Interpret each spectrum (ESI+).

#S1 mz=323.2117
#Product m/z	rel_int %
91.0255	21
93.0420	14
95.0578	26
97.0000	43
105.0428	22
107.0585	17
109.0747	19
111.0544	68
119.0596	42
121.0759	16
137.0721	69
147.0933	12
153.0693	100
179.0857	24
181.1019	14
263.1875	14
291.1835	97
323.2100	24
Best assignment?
Neutral losses: CH4O to 291.1835. By mass alone: 121.0759 C7H9N2+, 119.0596 C7H7N2+, 111.0544 C5H7N2O+. No confident formula. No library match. Retention 5.3 min.

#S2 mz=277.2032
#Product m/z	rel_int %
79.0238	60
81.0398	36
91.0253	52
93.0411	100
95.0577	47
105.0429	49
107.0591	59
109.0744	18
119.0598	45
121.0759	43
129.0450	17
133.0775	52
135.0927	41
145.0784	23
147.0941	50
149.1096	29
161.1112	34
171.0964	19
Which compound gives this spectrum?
By mass alone: 121.0759 C7H9N2+, 119.0598 C7H7N2+. No confident formula. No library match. Retention 5.4 min.

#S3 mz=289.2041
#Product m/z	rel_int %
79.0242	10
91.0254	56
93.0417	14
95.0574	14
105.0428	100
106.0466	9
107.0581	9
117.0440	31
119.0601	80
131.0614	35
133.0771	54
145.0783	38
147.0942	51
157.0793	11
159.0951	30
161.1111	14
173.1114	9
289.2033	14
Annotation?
No confident formula. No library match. Retention 5.4 min.

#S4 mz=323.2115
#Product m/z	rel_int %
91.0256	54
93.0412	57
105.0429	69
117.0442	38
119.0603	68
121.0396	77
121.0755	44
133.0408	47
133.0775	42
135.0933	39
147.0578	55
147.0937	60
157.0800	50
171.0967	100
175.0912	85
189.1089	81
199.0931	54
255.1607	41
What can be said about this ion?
By mass alone: 121.0755 C7H9N2+, 119.0603 C7H7N2+, 117.0442 C7H5N2+. No confident formula. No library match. Retention 5.4 min.

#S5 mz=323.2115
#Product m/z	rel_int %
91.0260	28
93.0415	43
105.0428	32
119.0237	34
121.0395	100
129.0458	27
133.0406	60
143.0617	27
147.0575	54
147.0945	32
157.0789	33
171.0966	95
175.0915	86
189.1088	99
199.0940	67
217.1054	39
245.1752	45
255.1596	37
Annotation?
No confident formula. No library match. Retention 5.4 min.

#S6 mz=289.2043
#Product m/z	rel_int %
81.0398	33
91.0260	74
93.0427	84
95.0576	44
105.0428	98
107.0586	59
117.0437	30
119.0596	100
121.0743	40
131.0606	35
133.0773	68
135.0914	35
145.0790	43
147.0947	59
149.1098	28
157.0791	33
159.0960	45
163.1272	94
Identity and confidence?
By mass alone: 131.0606 C8H7N2+. No confident formula. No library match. Retention 5.4 min.

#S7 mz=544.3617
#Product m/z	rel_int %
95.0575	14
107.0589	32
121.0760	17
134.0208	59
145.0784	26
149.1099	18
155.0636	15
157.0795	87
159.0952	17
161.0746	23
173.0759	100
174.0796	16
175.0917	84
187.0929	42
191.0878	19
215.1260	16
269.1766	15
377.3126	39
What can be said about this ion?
By mass alone: 121.0760 C7H9N2+. No confident formula. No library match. Retention 5.5 min.

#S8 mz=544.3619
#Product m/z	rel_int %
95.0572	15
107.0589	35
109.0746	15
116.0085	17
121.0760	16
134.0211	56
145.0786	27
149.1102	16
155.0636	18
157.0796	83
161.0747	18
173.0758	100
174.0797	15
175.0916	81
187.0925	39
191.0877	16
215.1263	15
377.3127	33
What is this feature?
By mass alone: 121.0760 C7H9N2+. No confident formula. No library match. Retention 5.5 min.

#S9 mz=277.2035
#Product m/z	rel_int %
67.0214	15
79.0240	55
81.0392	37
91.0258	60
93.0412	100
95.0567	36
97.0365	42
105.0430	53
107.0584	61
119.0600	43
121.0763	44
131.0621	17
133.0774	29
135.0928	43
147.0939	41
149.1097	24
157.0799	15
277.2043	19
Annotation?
By mass alone: 121.0763 C7H9N2+, 119.0600 C7H7N2+. No confident formula. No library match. Retention 5.6 min.

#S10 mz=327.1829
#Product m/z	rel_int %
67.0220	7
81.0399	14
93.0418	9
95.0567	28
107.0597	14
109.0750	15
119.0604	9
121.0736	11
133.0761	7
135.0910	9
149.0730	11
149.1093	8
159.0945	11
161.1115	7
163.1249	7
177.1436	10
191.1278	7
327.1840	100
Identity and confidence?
By mass alone: 135.0910 C8H11N2+, 133.0761 C8H9N2+, 119.0604 C7H7N2+, 107.0597 C6H7N2+. No confident formula. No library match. Retention 5.7 min.

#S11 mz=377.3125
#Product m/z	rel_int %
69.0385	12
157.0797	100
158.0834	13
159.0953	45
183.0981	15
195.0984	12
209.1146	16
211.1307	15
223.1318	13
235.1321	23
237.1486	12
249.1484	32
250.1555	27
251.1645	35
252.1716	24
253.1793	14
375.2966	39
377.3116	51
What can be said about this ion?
No confident formula. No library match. Retention 5.7 min.

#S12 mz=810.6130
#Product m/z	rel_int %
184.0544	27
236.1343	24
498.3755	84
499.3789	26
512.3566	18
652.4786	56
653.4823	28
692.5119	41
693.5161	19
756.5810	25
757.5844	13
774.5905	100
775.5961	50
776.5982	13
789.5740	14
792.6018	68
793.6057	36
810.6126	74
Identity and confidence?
Neutral losses: H2O to 792.6018, 2 H2O to 774.5905, 3 H2O to 756.5810. No confident formula. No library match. Retention 5.8 min.

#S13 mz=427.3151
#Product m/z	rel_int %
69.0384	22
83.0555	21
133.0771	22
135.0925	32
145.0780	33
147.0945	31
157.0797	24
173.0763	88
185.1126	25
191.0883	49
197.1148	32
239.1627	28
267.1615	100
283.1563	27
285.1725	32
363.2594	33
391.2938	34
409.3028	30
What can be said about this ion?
Neutral losses: H2O to 409.3028, 2 H2O to 391.2938. No confident formula. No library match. Retention 5.8 min.

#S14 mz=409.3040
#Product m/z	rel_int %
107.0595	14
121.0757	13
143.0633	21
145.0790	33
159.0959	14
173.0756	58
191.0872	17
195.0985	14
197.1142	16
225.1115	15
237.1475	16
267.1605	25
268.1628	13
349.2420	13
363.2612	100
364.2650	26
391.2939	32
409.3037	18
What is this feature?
Neutral losses: H2O to 391.2939, C2H6O to 363.2612. By mass alone: 121.0757 C7H9N2+, 107.0595 C6H7N2+. No confident formula. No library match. Retention 5.8 min.

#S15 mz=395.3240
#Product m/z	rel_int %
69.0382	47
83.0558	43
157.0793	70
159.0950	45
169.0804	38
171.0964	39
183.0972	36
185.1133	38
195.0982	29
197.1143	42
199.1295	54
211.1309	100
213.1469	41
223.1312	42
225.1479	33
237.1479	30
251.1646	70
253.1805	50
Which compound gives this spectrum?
No confident formula. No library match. Retention 5.9 min.

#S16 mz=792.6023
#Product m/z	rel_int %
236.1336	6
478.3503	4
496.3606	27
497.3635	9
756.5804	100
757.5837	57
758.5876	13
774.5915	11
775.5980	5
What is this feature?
Neutral losses: H2O to 774.5915, 2 H2O to 756.5804. No confident formula. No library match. Retention 5.9 min.

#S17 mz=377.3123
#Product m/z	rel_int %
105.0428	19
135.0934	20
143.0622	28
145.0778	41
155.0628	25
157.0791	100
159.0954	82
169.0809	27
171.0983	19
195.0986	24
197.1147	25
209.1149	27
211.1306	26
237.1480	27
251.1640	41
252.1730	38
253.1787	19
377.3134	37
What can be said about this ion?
No confident formula. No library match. Retention 5.9 min.

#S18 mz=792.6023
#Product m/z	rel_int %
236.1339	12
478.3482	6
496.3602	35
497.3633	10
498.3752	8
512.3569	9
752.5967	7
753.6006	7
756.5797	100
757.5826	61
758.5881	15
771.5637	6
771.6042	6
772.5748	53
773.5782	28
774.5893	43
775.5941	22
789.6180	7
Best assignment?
Neutral losses: H2O to 774.5893, 2 H2O to 756.5797. No confident formula. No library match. Retention 6.0 min.

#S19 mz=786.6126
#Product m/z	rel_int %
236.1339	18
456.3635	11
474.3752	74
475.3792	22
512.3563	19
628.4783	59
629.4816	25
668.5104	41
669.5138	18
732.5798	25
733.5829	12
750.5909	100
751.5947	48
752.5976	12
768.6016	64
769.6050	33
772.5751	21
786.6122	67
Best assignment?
Neutral losses: H2O to 768.6016, 2 H2O to 750.5909, 3 H2O to 732.5798. No confident formula. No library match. Retention 6.0 min.

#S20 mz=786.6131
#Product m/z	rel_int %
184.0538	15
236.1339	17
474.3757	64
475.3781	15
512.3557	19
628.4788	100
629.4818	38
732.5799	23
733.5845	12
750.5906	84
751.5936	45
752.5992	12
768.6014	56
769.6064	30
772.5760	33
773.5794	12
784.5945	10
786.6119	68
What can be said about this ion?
Neutral losses: H2O to 768.6014, 2 H2O to 750.5906, 3 H2O to 732.5799. No confident formula. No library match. Retention 6.0 min.

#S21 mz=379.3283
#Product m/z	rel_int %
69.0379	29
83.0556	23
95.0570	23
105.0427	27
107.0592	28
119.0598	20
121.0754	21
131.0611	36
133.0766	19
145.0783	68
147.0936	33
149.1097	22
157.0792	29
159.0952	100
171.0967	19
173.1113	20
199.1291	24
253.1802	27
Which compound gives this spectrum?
By mass alone: 121.0754 C7H9N2+, 119.0598 C7H7N2+. No confident formula. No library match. Retention 6.1 min.

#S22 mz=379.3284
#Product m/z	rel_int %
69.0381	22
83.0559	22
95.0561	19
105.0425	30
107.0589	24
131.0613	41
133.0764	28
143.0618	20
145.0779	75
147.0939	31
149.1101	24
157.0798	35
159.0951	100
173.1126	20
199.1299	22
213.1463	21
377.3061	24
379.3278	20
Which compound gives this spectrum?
By mass alone: 133.0764 C8H9N2+. No confident formula. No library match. Retention 6.1 min.

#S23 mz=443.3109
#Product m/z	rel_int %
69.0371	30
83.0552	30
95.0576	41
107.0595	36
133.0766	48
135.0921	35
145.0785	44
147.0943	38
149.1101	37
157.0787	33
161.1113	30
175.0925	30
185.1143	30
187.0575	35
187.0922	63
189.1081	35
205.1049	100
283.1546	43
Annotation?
By mass alone: 135.0921 C8H11N2+, 107.0595 C6H7N2+. No confident formula. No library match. Retention 6.1 min.

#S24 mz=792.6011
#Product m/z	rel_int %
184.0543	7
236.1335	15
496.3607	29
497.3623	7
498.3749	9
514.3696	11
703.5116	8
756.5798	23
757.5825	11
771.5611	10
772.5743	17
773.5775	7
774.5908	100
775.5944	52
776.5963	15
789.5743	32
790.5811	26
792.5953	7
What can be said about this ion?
Neutral losses: H2O to 774.5908, 2 H2O to 756.5798. No confident formula. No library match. Retention 6.2 min.

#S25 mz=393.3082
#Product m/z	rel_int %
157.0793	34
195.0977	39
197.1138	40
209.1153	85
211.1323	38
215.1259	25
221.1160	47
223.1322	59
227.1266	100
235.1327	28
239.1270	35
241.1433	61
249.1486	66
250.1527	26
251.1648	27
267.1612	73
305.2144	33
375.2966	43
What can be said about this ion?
Neutral losses: H2O to 375.2966. No confident formula. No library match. Retention 6.2 min.

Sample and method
Source: Craterellus tubaeformis
MS platform: impact HD
Material: mushroom fruiting body tissue
Setting: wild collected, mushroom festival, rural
Extract: methanol
Study: Mount Pisgah Mushrooms 2019 Samples
